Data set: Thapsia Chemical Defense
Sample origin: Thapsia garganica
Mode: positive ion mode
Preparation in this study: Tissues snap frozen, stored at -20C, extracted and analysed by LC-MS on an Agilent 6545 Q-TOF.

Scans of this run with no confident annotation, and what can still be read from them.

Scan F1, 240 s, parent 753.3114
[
(721.2849,100.0) = C38H42N4NaO9+
(753.3107,36.7) = C39H46N4NaO10+ (precursor)
(722.2870,12.0)
(689.2578,9.3)
]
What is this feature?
C39H46N4NaO10+; most likely C39H46N4O10 as [M+Na]+. No structure assigned. Another ion of the same compound would help confirm this.

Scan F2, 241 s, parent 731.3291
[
(731.3278,100.0) = C39H47N4O10+ (precursor)
(667.2764,96.9) = C37H39N4O8+
(699.3018,86.5) = C38H43N4O9+
(635.2494,52.5) = C36H35N4O7+
(580.2687,16.3) = C36H38NO6+
(668.2828,10.7)
(639.2789,6.8) = C36H39N4O7+
(700.3047,5.2)
(636.2532,4.7)
(649.2609,4.5) = C37H37N4O7+
(548.2400,4.2)
(603.2209,4.2) = C34H35O10+
]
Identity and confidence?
C39H47N4O10+; most likely C39H46N4O10 as [M+H]+. No structure assigned.

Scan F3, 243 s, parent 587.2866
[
(543.2962,100.0) = C32H39N4O4+
(587.2868,98.2) = C33H39N4O6+ (precursor)
(346.1920,80.8)
(390.1805,53.0) = C23H24N3O3+
(569.2747,24.8) = C33H37N4O5+
(511.2683,23.0) = C31H35N4O3+
(544.3005,17.4)
(537.2485,14.7) = C32H33N4O4+
(409.2242,14.1)
(340.6736,8.8)
(555.2594,8.1) = C32H35N4O5+
(505.2224,7.7) = C31H29N4O3+
(487.7642,6.7)
(470.2792,6.7) = C30H36N3O2+
(331.1673,6.7) = C23H23O2+
(409.7288,5.9)
(355.1741,5.7) = C19H23N4O3+
(299.1252,5.4)
(569.3729,5.1)
(498.3102,4.9)
(390.3036,4.8)
(57.0325,4.7) = C3H5O+
(347.7816,4.6)
(538.2490,4.5)
(420.1930,4.5)
(347.1935,4.2)
(381.2040,4.0)
]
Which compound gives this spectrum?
C33H39N4O6+; most likely C33H38N4O6 as [M+H]+. No structure assigned.

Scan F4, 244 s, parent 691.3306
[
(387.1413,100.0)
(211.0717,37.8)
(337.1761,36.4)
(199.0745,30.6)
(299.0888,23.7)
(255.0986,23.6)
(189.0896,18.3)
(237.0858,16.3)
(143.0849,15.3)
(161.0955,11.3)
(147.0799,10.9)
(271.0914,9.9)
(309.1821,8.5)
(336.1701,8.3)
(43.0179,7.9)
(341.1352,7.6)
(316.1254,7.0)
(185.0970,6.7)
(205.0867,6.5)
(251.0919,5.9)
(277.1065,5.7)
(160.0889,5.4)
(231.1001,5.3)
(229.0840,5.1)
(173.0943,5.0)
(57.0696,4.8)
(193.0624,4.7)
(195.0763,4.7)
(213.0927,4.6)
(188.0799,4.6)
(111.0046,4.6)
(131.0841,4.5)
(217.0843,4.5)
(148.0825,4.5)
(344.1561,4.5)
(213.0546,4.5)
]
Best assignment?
By mass alone: 143.0849 C11H11+, 43.0179 C2H3O+. No formula scored well. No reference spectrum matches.

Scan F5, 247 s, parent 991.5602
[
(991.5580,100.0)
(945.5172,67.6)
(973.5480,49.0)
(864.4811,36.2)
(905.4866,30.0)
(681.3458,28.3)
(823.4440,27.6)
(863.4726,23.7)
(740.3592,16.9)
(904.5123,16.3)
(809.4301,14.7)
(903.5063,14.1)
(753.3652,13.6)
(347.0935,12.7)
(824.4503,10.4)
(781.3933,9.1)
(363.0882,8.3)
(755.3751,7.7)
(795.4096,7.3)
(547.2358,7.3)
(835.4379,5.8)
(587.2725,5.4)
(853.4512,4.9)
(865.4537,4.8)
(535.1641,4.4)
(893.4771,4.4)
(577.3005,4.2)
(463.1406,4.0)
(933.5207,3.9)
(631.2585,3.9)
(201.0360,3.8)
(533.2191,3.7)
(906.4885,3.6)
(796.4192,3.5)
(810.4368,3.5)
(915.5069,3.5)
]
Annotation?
Neutral losses: H2O to 973.5480, C2H6O to 945.5172. No formula scored well. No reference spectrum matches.

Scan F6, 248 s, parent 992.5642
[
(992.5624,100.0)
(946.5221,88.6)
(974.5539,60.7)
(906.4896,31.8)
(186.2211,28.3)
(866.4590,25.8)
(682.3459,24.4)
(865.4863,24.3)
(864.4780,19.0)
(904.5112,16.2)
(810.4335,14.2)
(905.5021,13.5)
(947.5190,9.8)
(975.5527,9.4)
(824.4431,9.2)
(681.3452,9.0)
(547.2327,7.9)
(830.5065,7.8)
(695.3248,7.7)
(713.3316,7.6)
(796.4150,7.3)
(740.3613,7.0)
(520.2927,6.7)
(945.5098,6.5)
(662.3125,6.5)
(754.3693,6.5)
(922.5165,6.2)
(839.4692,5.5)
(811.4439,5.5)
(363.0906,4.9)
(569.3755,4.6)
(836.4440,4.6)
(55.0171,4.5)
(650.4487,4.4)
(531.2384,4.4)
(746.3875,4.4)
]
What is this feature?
Neutral losses: H2O to 974.5539, C2H6O to 946.5221. By mass alone: 55.0171 C3H3O+. No formula scored well. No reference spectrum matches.

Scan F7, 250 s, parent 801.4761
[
(801.4771,100.0) = C43H70NaO12+ (precursor)
(519.2934,17.3)
(523.2513,14.5)
(185.0426,2.3)
(689.3864,1.7)
(305.1712,1.6)
(335.2548,1.4)
(493.2697,1.2)
(663.3708,1.2)
(524.2559,1.2)
(379.2083,1.1)
(639.4260,1.1)
(551.2781,0.9) = C27H44NaO10+
(57.0316,0.9)
(67.0531,0.8) = C5H7+
(275.1229,0.8) = C14H20NaO4+
(361.1992,0.8)
(71.0129,0.8) = C3H3O2+
(189.1250,0.8) = C11H18NaO+
(227.1788,0.7) = C17H23+
(675.2368,0.7)
(91.0419,0.7)
(448.7189,0.7)
]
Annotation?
Best ion formula, uncertain: C43H70NaO12+.

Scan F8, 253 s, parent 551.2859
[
(277.1075,100.0) = C15H17O5+
(491.2641,85.9) = C27H39O8+
(217.0863,61.1) = C13H13O3+
(231.1019,58.1) = C14H15O3+
(143.0858,53.7) = C11H11+
(259.0967,47.9) = C15H15O4+
(161.0962,44.0) = C11H13O+
(127.1118,43.5) = C8H15O+
(189.0911,42.1) = C12H13O2+
(347.1493,42.1) = C19H23O6+
(319.1538,32.7) = C18H23O5+
(365.1596,28.9) = C19H25O7+
(377.1956,26.3) = C21H29O6+
(205.0856,25.4) = C12H13O3+
(199.0753,20.7) = C13H11O2+
(215.1067,17.8) = C14H15O2+
(57.0700,17.6) = C4H9+
(213.0910,12.1) = C14H13O2+
(251.0911,11.6) = C13H15O5+
(259.1303,11.1) = C16H19O3+
(233.0800,10.9) = C13H13O4+
(403.2116,9.7) = C23H31O6+
(249.1119,8.1) = C14H17O4+
(287.2003,7.8) = C19H27O2+
(160.0879,7.7)
(241.0863,7.7) = C15H13O3+
(171.0802,7.1) = C12H11O+
(43.0176,6.4) = C2H3O+
(187.0752,5.7) = C12H11O2+
(492.2664,5.4)
(169.0654,5.3)
(203.1070,5.2) = C13H15O2+
(233.1169,5.0) = C14H17O3+
(173.0959,4.7) = C12H13O+
(243.1218,4.3) = C12H19O5+
]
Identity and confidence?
Best ion formula, uncertain: C29H43O10+.

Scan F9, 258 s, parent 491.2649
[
(189.0908,100.0) = C12H13O2+
(277.1064,91.4) = C15H17O5+
(217.0841,81.6) = C13H13O3+
(215.1065,72.8) = C14H15O2+
(491.2643,64.7) = C27H39O8+ (precursor)
(231.1009,55.8) = C14H15O3+
(57.0692,51.9) = C4H9+
(127.1113,50.8) = C8H15O+
(143.0854,50.3) = C11H11+
(259.0962,49.9) = C15H15O4+
(365.1599,41.1) = C19H25O7+
(251.0907,40.4) = C13H15O5+
(377.1951,34.8) = C21H29O6+
(241.0862,33.4) = C15H13O3+
(213.0907,32.6) = C14H13O2+
(161.0954,27.7) = C11H13O+
(403.2123,27.5) = C23H31O6+
(347.1476,23.0) = C19H23O6+
(277.1385,22.5)
(199.0743,22.4) = C13H11O2+
(147.0784,20.8)
(205.0847,15.6) = C12H13O3+
(305.1380,15.3) = C17H21O5+
(188.0824,14.1) = C12H12O2+•
(259.1260,13.6)
(171.0783,13.0)
(249.8441,13.0)
(275.1271,12.7) = C16H19O4+
(287.1254,11.2) = C17H19O4+
(319.1507,9.6) = C18H23O5+
(473.2648,9.0)
(329.1327,8.8)
(287.1985,8.4) = C19H27O2+
(244.1414,8.2)
(252.1653,8.2)
(128.0653,7.6)
]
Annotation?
C27H39O8+; most likely C27H38O8 as [M+H]+. No structure assigned.

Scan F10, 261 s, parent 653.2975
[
(653.2946,100.0) = C37H41N4O7+ (precursor)
(621.2672,12.2) = C36H37N4O6+
(621.2338,10.7)
(579.2588,8.5) = C34H35N4O5+
(594.2840,7.3)
(535.2693,6.4)
(579.2219,5.4) = C33H31N4O6+
(535.2305,2.0) = C32H31N4O4+
(594.2477,1.6) = C36H36NO7+
(625.2629,1.0) = C35H37N4O7+
(593.2339,0.9) = C34H33N4O6+
(593.2737,0.9) = C35H37N4O5+
(561.2135,0.7)
(503.2430,0.6)
(636.2502,0.6)
(285.0945,0.6) = C13H17O7+
(315.1438,0.6)
(480.2513,0.6) = C32H34NO3+
(580.2317,0.6) = C35H34NO7+
(592.2611,0.6)
(494.2286,0.5)
(550.2504,0.5) = C30H36N3O7+
(595.2823,0.5)
(622.2684,0.5)
(595.2425,0.5) = C35H35N2O7+
(566.2496,0.5) = C35H36NO6+
]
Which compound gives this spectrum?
C37H41N4O7+; most likely C37H40N4O7 as [M+H]+. No structure assigned. Class: Tetrapyrroles and derivatives.

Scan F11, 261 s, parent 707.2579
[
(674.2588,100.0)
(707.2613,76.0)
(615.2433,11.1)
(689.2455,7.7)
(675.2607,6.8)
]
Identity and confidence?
Candidate ion formulas, none certain: C38H40N2NaO10+ (87% of fragment height). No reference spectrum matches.

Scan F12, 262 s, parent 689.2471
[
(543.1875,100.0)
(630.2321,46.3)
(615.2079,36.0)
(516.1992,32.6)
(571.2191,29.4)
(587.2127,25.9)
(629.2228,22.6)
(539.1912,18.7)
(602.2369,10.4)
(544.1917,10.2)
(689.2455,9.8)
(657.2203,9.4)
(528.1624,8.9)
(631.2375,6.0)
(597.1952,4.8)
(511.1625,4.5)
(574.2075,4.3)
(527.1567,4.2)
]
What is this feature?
Neutral losses: C2H4O2 to 629.2228, C6H10O4 to 543.1875. Candidate ion formulas, none certain: C38H38N2NaO9+ (98% of fragment height). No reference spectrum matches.

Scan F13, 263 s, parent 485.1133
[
(186.2191,100.0)
(286.0418,61.0)
(57.0699,55.7) = C4H9+
(266.9940,50.7)
(282.0479,49.2) = C15H8F3NNa+
(69.0335,48.4) = C4H5O+
(212.0245,47.1)
(267.9995,35.7)
(209.0274,29.3)
(73.0439,28.9) = C4H6F+
(187.2270,25.8)
(210.0282,25.4)
(295.1918,19.0)
(209.0785,18.2)
(284.2545,17.2)
(109.0998,13.7) = C8H13+
(210.7692,9.4)
(286.7802,8.9)
(253.9863,7.2)
(286.0901,6.0)
(255.2103,5.0)
(45.0343,4.4) = C2H5O+
]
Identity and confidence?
Best ion formula, uncertain: C23H21F3N2NaO3S+. Another ion of the same compound would help confirm this.

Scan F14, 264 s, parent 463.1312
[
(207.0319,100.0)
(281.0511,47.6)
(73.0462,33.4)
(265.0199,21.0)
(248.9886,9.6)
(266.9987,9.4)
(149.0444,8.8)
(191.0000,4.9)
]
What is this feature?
Likely siloxane background ion.

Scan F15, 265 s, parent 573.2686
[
(237.1454,100.0) = C12H22NaO3+
(83.0488,41.1) = C5H7O+
(473.2141,34.2)
(573.2667,22.7) = C29H42NaO10+ (precursor)
(291.1227,16.2) = C16H19O5+
(283.1504,4.1) = C13H24NaO5+
]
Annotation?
[M+Na]+ of C29H42O10, probably Neohelmanthicin B, CC=C(C)C(=O)OC(c1cc(OC)c2c(c1)OCO2)C(C)OC(=O)C(C)(O)C(C)OC(=O)CCCCCCC. Class: Benzodioxoles.
Possible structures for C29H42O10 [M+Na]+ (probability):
Neohelmanthicin B, CC=C(C)C(=O)OC(c1cc(OC)c2c(c1)OCO2)C(C)OC(=O)C(C)(O)C(C)OC(=O)CCCCCCC: 71%
none of these: 29%

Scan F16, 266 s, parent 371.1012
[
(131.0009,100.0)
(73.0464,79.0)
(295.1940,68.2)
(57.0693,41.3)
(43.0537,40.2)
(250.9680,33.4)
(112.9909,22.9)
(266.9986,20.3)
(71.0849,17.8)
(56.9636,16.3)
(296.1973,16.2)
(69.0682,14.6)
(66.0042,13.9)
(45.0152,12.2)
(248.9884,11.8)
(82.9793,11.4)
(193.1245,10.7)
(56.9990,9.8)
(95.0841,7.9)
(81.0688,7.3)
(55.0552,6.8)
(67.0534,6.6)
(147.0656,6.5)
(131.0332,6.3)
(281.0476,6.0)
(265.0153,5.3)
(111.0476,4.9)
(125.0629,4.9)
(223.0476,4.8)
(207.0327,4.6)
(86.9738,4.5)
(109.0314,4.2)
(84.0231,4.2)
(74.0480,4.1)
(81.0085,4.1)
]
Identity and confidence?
Likely metal adduct ion.
